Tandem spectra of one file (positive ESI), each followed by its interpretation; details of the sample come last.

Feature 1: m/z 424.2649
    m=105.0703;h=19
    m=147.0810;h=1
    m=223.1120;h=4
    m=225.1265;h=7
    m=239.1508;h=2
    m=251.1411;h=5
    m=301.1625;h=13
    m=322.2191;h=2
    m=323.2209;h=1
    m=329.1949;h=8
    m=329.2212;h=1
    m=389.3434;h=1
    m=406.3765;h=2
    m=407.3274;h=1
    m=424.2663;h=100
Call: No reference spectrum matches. Candidate ion formulas, none certain: C22H38N3O3S+ 0.63. Top candidate: [M+H]+ of C22H37N3O3S. Assuming C22H38N3O3S+: fragment formulas: 329.1949 C21H29OS+, 301.1625 C19H25OS+, 105.0703 C8H9+. Elutes at 2.5 min.

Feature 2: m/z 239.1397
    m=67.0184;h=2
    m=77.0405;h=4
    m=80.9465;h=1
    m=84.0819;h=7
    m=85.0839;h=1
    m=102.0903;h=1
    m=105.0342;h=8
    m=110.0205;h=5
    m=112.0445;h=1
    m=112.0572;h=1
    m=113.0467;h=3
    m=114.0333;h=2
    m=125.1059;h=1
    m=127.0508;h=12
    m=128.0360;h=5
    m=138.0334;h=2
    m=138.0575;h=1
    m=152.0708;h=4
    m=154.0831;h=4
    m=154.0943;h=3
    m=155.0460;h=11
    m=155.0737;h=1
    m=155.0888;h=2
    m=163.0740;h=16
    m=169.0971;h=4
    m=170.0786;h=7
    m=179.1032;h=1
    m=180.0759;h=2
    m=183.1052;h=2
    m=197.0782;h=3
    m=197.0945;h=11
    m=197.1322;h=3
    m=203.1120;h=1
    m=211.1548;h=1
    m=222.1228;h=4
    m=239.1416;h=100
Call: Ion formula probably C12H19N2O3+. The call may need more than this one scan. Elutes at 2.6 min.

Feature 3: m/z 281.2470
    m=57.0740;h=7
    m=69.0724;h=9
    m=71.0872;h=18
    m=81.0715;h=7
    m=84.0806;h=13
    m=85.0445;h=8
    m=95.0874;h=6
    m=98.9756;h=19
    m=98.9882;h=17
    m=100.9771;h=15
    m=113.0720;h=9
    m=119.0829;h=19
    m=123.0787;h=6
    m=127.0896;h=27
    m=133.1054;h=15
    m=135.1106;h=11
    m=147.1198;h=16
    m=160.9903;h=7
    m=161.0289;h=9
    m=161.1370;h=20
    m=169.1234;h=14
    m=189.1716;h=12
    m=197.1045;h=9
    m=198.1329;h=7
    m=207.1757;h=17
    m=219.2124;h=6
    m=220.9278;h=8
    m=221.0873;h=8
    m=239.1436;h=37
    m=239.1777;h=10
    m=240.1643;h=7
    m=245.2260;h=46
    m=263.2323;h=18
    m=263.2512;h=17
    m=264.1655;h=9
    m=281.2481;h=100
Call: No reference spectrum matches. Formula: undetermined. Precursor loses 2 H2O to 245.2260. Elutes at 2.8 min.

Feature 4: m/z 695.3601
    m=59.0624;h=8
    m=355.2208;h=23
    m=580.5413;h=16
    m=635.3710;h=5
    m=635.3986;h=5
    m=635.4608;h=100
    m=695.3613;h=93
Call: Ion formula probably C35H57N2O8P2+. Another ion of the same compound would help confirm this. Elutes at 2.8 min.

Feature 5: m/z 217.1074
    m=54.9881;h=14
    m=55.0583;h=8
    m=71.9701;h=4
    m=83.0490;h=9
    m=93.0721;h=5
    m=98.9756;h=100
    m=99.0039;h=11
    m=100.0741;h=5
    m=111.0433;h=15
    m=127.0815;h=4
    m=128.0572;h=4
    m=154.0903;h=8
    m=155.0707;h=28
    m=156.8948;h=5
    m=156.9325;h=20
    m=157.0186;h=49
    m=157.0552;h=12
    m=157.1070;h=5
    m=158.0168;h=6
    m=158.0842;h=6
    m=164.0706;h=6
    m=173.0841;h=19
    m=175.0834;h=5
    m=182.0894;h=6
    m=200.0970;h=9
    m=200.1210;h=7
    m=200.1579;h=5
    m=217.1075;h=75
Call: Ion formula probably C10H17O5+. The call may need more than this one scan. Much of the strong signal is not assigned to this ion. Elutes at 2.9 min.

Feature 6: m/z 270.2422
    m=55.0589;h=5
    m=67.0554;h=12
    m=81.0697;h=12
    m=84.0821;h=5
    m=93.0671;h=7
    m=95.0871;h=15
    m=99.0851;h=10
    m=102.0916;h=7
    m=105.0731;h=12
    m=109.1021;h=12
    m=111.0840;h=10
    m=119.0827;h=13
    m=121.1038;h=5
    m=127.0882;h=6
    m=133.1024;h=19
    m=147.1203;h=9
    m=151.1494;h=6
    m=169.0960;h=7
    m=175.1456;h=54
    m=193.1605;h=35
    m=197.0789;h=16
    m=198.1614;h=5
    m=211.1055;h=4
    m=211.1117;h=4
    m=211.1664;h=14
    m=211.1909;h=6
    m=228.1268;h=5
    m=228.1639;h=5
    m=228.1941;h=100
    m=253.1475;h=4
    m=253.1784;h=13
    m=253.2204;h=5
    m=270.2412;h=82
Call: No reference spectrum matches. Formula: undetermined. Precursor loses C3H6 to 228.1941. By mass alone: 151.1494 C11H19+, 109.1021 C8H13+, 84.0821 C5H10N+, 81.0697 C6H9+, 67.0554 C5H7+. Elutes at 3.0 min.

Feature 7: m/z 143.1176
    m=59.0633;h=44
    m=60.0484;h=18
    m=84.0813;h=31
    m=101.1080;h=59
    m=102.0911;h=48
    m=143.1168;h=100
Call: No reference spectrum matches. Formula: undetermined. Precursor loses C2H2O to 101.1080. By mass alone: 101.1080 C5H13N2+, 84.0813 C5H10N+. Elutes at 3.1 min.

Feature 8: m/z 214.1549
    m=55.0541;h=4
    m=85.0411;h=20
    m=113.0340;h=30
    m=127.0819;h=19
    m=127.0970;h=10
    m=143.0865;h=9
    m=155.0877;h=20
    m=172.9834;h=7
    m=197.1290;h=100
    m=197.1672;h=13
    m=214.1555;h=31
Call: Fragment formulas: 197.1290 C10H17N2O2+, 113.0340 C4H5N2O2+. Ion formula probably C10H20N3O2+. Estimated probability 0.73. Elutes at 3.2 min.

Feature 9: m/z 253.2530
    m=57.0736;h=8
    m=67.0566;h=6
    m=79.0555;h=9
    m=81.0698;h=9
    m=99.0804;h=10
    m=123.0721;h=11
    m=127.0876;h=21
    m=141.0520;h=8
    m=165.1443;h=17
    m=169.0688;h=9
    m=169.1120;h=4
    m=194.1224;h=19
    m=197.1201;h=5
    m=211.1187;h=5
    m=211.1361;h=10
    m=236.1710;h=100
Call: Ion formula probably C17H33O+. A better scan would help confirm this. Elutes at 3.2 min.

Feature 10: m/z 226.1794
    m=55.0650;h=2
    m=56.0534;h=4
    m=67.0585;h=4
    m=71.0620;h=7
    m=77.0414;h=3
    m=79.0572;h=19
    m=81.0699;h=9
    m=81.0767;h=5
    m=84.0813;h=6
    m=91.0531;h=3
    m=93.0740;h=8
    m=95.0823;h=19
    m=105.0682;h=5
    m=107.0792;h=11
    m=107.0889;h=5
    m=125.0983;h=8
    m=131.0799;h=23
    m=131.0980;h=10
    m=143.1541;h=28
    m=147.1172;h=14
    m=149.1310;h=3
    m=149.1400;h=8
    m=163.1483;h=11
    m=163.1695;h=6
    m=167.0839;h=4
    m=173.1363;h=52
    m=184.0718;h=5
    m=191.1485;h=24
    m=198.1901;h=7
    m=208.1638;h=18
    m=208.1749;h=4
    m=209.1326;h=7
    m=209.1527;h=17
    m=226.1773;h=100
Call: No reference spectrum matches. Formula: undetermined. Precursor loses NH3 to 209.1527. By mass alone: 163.1483 C12H19+, 84.0813 C5H10N+, 81.0699 C6H9+. Elutes at 3.3 min.

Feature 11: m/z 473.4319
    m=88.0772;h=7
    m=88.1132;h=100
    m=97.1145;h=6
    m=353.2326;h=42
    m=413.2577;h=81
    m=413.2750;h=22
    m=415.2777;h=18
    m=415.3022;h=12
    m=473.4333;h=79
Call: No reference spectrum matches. Formula: undetermined. By mass alone: 88.1132 C5H14N+, 88.0772 C4H10NO+. Elutes at 3.3 min.

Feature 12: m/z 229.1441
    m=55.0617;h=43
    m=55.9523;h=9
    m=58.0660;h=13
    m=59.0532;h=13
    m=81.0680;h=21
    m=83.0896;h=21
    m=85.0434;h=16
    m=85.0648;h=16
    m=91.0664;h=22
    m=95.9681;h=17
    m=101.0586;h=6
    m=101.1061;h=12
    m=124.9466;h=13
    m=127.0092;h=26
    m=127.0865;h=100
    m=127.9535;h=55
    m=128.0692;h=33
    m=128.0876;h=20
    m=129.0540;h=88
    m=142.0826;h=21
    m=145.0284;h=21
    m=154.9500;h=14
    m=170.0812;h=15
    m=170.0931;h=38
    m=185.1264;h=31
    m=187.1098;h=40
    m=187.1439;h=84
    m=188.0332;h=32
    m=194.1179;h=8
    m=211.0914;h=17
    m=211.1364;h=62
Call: Ion formula probably C12H21O4+. The call may need more than this one scan. Elutes at 3.5 min.

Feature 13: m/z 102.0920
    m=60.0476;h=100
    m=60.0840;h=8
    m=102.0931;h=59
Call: Ion formula probably C5H12NO+. Much of the strong signal is not assigned to this ion. Elutes at 3.5 min.

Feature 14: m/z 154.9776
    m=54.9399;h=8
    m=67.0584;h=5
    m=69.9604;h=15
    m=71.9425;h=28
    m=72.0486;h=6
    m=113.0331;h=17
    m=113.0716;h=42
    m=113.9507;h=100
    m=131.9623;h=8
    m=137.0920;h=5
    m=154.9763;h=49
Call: Likely inorganic or metal-containing ion. Estimated probability 0.80. Elutes at 3.5 min.

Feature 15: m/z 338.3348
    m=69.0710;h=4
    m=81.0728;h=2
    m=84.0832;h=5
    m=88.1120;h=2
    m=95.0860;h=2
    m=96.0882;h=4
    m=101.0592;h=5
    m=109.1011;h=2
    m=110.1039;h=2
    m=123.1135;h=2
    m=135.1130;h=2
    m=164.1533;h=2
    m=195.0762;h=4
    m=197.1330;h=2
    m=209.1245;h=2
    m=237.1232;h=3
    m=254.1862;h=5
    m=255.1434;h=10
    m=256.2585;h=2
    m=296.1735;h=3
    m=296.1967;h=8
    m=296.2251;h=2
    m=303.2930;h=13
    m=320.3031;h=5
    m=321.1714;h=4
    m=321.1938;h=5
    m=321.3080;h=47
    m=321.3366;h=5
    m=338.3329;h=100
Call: Ion formula probably C22H42NO+. The selected precursor is its M+2 isotope peak. Elutes at 3.9 min.

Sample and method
Organism or sample type: Homo sapiens
Study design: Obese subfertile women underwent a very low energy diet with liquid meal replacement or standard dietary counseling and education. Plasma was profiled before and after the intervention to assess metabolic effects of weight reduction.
Run details: material: plasma
Data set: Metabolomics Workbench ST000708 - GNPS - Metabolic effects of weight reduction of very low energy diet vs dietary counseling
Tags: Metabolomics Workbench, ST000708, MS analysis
